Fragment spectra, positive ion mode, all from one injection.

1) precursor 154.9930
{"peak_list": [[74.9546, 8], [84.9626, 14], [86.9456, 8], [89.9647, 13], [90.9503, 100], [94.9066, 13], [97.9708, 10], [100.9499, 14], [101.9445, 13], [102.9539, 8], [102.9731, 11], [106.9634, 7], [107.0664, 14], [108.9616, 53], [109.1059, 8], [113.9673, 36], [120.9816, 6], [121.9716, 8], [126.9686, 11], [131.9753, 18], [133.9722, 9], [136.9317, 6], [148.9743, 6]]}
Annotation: Likely inorganic or metal-containing ion. This scan alone may not settle the call. RT = 9.9 min

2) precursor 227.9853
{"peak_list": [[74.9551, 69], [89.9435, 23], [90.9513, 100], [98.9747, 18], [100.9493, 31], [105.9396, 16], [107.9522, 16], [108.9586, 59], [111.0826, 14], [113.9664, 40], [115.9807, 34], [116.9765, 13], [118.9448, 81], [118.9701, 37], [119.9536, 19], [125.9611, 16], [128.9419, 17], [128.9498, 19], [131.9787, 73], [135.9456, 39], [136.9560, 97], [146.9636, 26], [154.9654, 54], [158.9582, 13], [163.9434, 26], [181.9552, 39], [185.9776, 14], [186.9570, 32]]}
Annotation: Likely inorganic or metal-containing ion. RT = 10.5 min

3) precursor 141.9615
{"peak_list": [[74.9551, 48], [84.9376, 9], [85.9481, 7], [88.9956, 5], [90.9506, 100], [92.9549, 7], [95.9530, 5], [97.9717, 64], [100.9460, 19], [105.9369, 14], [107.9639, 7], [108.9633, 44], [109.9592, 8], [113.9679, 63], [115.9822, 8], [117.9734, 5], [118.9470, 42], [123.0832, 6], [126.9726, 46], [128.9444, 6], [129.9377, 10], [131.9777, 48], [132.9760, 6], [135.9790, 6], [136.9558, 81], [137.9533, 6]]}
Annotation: Likely inorganic or metal-containing ion. RT = 10.3 min

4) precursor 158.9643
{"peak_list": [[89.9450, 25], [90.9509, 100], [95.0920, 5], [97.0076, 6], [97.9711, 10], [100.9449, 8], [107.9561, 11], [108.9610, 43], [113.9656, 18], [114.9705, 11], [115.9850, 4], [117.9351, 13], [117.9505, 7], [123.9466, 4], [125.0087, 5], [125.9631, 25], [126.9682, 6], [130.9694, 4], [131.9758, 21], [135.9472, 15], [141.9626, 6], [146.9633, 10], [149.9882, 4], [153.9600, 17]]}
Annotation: Likely inorganic or metal-containing ion. RT = 10.1 min

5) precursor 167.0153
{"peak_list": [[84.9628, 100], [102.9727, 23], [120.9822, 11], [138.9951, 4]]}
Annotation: Likely inorganic or metal-containing ion. RT = 10.3 min

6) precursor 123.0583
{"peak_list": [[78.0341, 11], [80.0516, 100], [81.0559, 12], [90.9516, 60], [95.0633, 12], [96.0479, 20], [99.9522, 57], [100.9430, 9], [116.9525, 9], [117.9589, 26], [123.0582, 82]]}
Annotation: Neutral losses: HCN to 96.0479, CO to 95.0633, HNCO to 80.0516. RT = 10.2 min

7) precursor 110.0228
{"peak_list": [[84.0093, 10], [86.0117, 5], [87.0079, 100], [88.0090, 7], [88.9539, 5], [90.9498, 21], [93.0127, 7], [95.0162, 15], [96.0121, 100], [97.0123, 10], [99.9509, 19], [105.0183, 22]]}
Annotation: Not annotated. RT = 9.8 min

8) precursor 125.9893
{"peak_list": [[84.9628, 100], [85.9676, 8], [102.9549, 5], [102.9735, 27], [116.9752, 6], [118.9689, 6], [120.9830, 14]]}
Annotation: Likely inorganic or metal-containing ion. RT = 9.7 min

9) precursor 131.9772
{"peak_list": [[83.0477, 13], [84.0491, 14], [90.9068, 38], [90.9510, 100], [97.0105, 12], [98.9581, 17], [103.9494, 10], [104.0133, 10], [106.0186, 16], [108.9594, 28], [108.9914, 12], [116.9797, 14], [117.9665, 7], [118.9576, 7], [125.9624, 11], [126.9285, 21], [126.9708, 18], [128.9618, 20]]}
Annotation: Likely inorganic or metal-containing ion. This scan alone may not settle the call. RT = 10.0 min

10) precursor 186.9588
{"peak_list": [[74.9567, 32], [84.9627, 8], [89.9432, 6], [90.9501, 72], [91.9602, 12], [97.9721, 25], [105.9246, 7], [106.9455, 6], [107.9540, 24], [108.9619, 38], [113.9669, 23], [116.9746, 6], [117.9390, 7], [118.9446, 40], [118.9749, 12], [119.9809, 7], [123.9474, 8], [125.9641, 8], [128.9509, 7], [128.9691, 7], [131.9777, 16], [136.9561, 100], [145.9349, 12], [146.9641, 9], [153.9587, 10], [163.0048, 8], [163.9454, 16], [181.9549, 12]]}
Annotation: Likely inorganic or metal-containing ion. RT = 10.0 min

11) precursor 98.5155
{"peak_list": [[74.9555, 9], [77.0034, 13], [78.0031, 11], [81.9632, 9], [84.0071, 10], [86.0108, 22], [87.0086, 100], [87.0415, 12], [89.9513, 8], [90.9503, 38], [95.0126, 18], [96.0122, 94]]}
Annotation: No confident match or formula. RT = 10.1 min

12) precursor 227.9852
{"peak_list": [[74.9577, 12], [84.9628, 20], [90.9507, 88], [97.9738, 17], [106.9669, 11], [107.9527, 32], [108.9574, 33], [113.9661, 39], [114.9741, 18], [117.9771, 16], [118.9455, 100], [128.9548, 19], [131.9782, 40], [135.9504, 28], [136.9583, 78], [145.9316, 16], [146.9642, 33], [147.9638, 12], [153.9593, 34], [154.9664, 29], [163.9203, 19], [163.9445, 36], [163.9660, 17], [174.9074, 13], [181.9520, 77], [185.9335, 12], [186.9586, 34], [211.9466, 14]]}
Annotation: Likely inorganic or metal-containing ion. RT = 10.0 min

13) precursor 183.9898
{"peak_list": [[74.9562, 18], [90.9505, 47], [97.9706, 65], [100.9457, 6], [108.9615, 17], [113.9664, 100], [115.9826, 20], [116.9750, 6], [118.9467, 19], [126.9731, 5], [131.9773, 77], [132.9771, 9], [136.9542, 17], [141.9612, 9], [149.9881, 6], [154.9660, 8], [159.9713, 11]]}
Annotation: Likely inorganic or metal-containing ion. RT = 10.2 min

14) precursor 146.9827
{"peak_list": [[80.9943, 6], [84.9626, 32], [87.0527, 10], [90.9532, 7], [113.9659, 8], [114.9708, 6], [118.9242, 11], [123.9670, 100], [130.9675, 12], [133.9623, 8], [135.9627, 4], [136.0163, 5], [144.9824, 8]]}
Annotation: Likely inorganic or metal-containing ion. This scan alone may not settle the call. RT = 9.9 min

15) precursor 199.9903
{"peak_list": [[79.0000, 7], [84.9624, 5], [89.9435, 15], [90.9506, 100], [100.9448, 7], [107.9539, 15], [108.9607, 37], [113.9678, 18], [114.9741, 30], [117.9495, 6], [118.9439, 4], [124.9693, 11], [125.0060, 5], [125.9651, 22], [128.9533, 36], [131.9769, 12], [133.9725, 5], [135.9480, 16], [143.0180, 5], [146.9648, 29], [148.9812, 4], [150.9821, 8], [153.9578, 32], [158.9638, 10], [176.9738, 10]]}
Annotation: Likely inorganic or metal-containing ion. RT = 10.2 min

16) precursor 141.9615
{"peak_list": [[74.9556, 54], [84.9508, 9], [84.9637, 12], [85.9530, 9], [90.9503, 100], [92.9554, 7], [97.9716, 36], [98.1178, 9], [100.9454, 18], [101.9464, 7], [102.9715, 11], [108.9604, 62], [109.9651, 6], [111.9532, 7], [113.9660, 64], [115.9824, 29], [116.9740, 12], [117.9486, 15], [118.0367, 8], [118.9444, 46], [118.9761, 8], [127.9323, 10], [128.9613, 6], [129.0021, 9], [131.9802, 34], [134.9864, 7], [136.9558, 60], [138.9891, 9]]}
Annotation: Likely inorganic or metal-containing ion. RT = 9.7 min

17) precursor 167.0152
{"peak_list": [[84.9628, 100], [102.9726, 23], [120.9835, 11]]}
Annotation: Likely inorganic or metal-containing ion. RT = 9.7 min

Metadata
The study covers: Mus musculus, Leishmania major
Mass spectrometer: maXis
Preparation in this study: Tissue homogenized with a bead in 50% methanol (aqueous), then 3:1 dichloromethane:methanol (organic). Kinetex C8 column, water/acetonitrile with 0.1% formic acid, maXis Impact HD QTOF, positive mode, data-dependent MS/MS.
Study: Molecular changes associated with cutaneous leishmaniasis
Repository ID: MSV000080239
